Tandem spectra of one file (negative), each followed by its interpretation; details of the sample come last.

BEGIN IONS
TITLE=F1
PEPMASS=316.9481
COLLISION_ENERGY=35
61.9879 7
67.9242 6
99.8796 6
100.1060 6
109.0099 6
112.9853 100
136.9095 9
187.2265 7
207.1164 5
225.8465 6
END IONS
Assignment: Likely inorganic or metal-containing ion. It comes off at 13.0 min.

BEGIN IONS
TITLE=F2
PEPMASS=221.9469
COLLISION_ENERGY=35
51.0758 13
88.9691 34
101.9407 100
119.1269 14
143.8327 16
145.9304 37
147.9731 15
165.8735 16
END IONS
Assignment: Likely metal adduct ion. It comes off at 13.0 min.

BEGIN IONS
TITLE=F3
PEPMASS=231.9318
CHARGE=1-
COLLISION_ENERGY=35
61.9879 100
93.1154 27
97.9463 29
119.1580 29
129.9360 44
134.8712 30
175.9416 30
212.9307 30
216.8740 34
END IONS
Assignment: Likely inorganic or metal-containing ion. It comes off at 13.0 min.

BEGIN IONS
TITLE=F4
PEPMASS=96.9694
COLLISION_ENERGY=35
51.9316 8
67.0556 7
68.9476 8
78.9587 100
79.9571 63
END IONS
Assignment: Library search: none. No formula scored well. Losses from the precursor: H2O to 78.9587. The spectrum may be mixed. It comes off at 13.0 min.

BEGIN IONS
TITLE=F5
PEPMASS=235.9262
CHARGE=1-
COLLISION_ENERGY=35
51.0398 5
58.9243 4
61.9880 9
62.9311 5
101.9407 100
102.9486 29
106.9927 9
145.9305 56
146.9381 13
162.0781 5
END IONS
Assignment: Likely inorganic or metal-containing ion. It comes off at 13.0 min.

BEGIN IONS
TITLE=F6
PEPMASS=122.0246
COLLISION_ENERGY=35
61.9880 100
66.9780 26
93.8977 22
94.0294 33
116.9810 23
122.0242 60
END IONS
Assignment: Tentative composition C6H4NO2-. This scan alone may not settle the call. Some main peaks are unassigned, so the spectrum may be mixed. It comes off at 13.0 min.

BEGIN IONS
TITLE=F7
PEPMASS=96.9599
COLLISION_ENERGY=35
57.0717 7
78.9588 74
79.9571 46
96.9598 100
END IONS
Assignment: Likely inorganic or metal-containing ion. This scan alone may not settle the call. The spectrum may be mixed. It comes off at 13.0 min.

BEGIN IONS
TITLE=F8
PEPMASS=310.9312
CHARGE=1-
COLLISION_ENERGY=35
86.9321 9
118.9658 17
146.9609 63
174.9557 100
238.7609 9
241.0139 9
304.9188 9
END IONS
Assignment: Likely inorganic or metal-containing ion. It comes off at 13.0 min.

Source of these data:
Species: Vibrio cholerae
Mass spectrometer: Thermo Fusion Orbitrap
Method: rp neg
Strain: N16961 background
Material: bacterial cells
Sample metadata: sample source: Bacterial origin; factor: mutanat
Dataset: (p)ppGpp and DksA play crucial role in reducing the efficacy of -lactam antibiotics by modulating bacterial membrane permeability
